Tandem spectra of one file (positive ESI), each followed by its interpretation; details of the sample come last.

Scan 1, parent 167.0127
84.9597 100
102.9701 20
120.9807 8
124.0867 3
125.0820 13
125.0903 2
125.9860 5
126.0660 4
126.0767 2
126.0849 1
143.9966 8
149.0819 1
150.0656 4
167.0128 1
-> Likely inorganic or metal-containing ion. tR 7.6 min.

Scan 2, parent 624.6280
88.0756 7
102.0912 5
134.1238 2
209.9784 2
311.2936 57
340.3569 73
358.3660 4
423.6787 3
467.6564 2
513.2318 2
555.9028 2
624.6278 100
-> Likely formula C40H81NO3 ([M+H]+, ion C40H82NO3+). tR 10.9 min.
Peak formulas, by exact mass: m/z 624.6278 C40H82NO3+ (precursor); m/z 358.3660 C22H48NO2+; m/z 340.3569 C22H46NO+; m/z 311.2936 C20H39O2+; m/z 102.0912 C5H12NO+; m/z 88.0756 C4H10NO+
Ranked candidates for C40H81NO3 [M+H]+: 2-[2-hydroxyethyl(octadecyl)amino]ethyl octadecanoate, CCCCCCCCCCCCCCCCCCN(CCO)CCOC(=O)CCCCCCCCCCCCCCCCC 0.30; none of these 0.70

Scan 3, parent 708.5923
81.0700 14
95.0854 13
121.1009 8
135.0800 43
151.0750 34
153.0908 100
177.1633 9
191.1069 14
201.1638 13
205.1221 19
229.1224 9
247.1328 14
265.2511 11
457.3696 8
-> Formula candidates: C46H78NO4+ (score 0.73, explains 97%). Top candidate: [M+NH4]+ of C46H74O4. If C46H78NO4+: fragments: 457.3696 C30H49O3+, 265.2511 C18H33O+, 247.1328 C15H19O3+, 229.1224 C15H17O2+, 205.1221 C13H17O2+, 201.1638 C15H21+, 191.1069 C12H15O2+, 177.1633 C13H21+, 153.0908 C9H13O2+, 151.0750 C9H11O2+, 135.0800 C9H11O+, 121.1009 C9H13+, 95.0854 C7H11+, 81.0700 C6H9+. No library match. tR 12.9 min.

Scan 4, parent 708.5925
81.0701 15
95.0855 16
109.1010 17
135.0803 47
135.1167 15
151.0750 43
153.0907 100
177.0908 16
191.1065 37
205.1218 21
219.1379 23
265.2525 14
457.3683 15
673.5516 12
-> Formula candidates: C46H78NO4+ (score 0.71, explains 97%). Top candidate: [M+NH4]+ of C46H74O4. If C46H78NO4+: fragments: 673.5516 C46H73O3+, 457.3683 C30H49O3+, 265.2525 C18H33O+, 219.1379 C14H19O2+, 205.1218 C13H17O2+, 191.1065 C12H15O2+, 177.0908 C11H13O2+, 153.0907 C9H13O2+, 151.0750 C9H11O2+, 135.1167 C10H15+, 135.0803 C9H11O+, 109.1010 C8H13+, 95.0855 C7H11+, 81.0701 C6H9+. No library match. tR 12.5 min.

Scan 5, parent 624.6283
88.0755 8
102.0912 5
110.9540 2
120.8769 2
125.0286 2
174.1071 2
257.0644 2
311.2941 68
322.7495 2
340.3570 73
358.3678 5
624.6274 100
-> Likely formula C40H81NO3 ([M+H]+, ion C40H82NO3+). tR 11.3 min.
Peak formulas, by exact mass: m/z 624.6274 C40H82NO3+ (precursor); m/z 358.3678 C22H48NO2+; m/z 340.3570 C22H46NO+; m/z 311.2941 C20H39O2+; m/z 102.0912 C5H12NO+; m/z 88.0755 C4H10NO+
Ranked candidates for C40H81NO3 [M+H]+: 2-[2-hydroxyethyl(octadecyl)amino]ethyl octadecanoate, CCCCCCCCCCCCCCCCCCN(CCO)CCOC(=O)CCCCCCCCCCCCCCCCC 0.30; none of these 0.70

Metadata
Organism: Tunicata
Acquired on: Q Exactive
Preparation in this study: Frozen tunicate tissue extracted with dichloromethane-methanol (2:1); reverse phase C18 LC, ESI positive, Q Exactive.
Sample metadata: material: tunicate tissue; extract: dichloromethane-methanol (2:1); method: C18 reverse phase, ESI positive, Q Exactive
Title: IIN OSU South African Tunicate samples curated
